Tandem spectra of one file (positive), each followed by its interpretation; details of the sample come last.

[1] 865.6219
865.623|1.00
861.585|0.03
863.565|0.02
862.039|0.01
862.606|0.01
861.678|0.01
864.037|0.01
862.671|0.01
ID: Best ion formula, uncertain: C44H90NaO14+. Another ion of the same compound would help confirm this. Eluted at 491 s.

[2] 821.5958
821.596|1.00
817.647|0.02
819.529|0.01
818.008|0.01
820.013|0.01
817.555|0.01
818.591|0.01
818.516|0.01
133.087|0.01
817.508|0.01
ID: Best ion formula, uncertain: C42H86NaO13+. Another ion of the same compound would help confirm this. Eluted at 492 s.

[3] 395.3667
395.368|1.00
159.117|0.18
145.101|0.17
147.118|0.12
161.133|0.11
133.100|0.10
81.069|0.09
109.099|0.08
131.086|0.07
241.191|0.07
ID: Composition C29H47+; not identified further. Eluted at 492 s.

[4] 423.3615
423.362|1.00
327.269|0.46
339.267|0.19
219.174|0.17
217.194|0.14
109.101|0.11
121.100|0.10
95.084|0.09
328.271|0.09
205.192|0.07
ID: Ion C30H47O+, likely [M+H]+ of C30H46O; structure open. Eluted at 492 s.
Annotated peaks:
- 423.362 C30H47O+ precursor
- 339.267 C24H35O+ (C6H12 lost)
- 219.174 C15H23O+
- 217.194 C16H25+
- 121.100 C9H13+
- 109.101 C8H13+

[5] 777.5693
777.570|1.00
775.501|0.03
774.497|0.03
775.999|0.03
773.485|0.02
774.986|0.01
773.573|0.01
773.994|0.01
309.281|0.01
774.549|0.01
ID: Best ion formula, uncertain: C40H82NaO12+. Another ion of the same compound would help confirm this. Eluted at 494 s.

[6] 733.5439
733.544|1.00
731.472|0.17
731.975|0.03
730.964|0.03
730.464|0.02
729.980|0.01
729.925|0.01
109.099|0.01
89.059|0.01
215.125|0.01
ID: Best ion formula, uncertain: C38H78NaO11+. Another ion of the same compound would help confirm this. Eluted at 495 s.

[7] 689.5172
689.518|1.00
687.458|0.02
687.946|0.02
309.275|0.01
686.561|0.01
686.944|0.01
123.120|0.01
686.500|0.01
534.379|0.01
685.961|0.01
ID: Composition C36H74NaO10+; not identified further. Another ion of the same compound would help confirm this. Eluted at 495 s.

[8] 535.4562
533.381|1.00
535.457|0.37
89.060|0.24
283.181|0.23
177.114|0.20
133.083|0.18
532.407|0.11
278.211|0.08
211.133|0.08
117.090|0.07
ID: Best ion formula, uncertain: C30H63O7+. Much of the strong signal is not assigned to this ion. Eluted at 500 s.

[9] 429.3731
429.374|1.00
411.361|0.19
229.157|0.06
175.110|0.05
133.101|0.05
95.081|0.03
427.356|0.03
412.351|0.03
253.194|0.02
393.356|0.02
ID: Losses from the precursor: H2O to 411.361. Candidate ion formulas, none certain: C29H49O2+ (47% of fragment height). If C29H49O2+: fragments: 411.361 C29H47O+, 229.157 C16H21O+, 133.101 C10H13+. Eluted at 501 s.

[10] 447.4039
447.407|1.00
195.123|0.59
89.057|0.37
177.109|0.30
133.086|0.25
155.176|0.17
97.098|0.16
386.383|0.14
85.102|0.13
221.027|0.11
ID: Low-mass fragments fit 133.086 C6H13O3+. Often a marker: 133.086 (polyethylene glycol unit); isomers are possible. Eluted at 502 s.

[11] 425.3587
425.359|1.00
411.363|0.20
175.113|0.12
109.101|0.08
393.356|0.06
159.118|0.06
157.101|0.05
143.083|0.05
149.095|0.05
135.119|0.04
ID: Best ion formula, uncertain: C24H50NaO4+. Another ion of the same compound would help confirm this. Eluted at 505 s.

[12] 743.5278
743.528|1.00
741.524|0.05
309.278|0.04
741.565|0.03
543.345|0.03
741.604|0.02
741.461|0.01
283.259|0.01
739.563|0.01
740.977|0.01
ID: Unassigned. Eluted at 512 s.

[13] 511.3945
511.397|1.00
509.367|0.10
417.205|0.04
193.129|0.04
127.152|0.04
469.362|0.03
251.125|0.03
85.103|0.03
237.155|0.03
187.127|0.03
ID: Best ion formula, uncertain: C28H56NaO6+. Another ion of the same compound would help confirm this. Eluted at 513 s.

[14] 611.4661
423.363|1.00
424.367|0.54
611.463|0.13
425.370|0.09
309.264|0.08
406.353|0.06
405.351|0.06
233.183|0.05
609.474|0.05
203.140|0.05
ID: Best ion formula, uncertain: C39H63O5+. A better scan would help confirm this. Eluted at 514 s.

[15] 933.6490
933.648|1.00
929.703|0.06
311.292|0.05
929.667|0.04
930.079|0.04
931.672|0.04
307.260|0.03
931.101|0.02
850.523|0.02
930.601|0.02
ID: Best ion formula, uncertain: C48H94NaO15+. Another ion of the same compound would help confirm this. Eluted at 517 s.

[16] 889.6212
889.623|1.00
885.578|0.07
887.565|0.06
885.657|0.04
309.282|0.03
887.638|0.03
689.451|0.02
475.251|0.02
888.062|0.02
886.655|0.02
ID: Best ion formula, uncertain: C46H90NaO14+. A better scan would help confirm this. Eluted at 520 s.

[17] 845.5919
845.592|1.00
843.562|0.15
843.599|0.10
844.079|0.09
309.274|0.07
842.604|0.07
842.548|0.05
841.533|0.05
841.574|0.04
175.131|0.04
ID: Best ion formula, uncertain: C44H86NaO13+. A better scan would help confirm this. Eluted at 521 s.

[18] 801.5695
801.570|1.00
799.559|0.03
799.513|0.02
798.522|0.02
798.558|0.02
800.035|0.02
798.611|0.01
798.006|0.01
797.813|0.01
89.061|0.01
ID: Best ion formula, uncertain: C42H82NaO12+. A better scan would help confirm this. Eluted at 524 s.

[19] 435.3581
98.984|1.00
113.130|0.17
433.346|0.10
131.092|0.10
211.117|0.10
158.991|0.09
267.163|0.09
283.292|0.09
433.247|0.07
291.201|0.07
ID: Ion C24H52O4P+, likely [M+H]+ of C24H51O4P; structure open. Class: Organic phosphoric acids and derivatives. A better scan would help confirm this. Eluted at 525 s.
Candidates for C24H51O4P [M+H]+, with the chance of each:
- Tris(2-ethylhexyl)phosphate, CCCCC(CC)COP(=O)(OCC(CC)CCCC)OCC(CC)CCCC 0.35
- didodecyl hydrogen phosphate, CCCCCCCCCCCCOP(=O)(O)OCCCCCCCCCCCC 0.03
- something else 0.62
Annotated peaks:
- 98.984 H4O4P+

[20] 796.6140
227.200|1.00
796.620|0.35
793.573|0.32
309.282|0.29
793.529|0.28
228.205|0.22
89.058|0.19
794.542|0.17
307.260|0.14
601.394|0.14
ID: Composition C42H86NO12+; not identified further. A better scan would help confirm this. Eluted at 525 s.

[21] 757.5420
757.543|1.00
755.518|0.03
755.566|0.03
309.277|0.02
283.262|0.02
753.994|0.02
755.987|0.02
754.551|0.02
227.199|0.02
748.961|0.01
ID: Best ion formula, uncertain: C40H78NaO11+. Another ion of the same compound would help confirm this. Eluted at 526 s.

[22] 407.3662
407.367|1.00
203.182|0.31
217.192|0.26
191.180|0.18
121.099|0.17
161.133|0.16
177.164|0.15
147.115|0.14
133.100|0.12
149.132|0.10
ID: Best ion formula, uncertain: C30H47+. Eluted at 526 s.

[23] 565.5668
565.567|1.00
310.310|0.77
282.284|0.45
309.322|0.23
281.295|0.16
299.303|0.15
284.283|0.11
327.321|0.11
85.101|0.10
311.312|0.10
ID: Ion C36H73N2O2+, likely [M+H]+ of C36H72N2O2; structure open. Eluted at 527 s.

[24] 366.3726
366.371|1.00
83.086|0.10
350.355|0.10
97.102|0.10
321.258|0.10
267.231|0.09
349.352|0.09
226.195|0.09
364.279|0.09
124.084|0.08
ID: Best ion formula, uncertain: C24H48NO+. Eluted at 528 s.

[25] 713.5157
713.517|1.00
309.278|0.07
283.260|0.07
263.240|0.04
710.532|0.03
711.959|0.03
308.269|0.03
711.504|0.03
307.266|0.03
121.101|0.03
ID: Low-mass fragments fit 121.101 C9H13+. Eluted at 532 s.

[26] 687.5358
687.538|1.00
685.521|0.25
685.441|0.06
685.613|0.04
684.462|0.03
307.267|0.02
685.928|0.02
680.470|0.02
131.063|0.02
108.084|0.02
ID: No confident match or formula. Eluted at 532 s.

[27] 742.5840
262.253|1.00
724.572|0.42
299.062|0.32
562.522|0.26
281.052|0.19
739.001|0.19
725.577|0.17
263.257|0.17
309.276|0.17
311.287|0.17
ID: Losses from the precursor: H2O to 724.572. Eluted at 532 s.

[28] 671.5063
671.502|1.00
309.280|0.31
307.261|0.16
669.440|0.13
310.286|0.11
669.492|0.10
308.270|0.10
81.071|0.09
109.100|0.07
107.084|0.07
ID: Low-mass fragments fit 109.100 C8H13+. Eluted at 539 s.

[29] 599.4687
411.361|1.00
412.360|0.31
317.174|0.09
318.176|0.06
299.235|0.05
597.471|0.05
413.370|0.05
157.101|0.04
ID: Composition C38H63O5+; not identified further. A better scan would help confirm this. Eluted at 541 s.
Annotated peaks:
- 411.361 C29H47O+
- 317.174 C19H25O4+
- 299.235 C21H31O+
- 157.101 C12H13+

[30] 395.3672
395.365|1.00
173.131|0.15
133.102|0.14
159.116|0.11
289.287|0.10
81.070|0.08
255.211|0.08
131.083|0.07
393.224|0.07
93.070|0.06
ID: Composition C29H47+; not identified further. Eluted at 547 s.
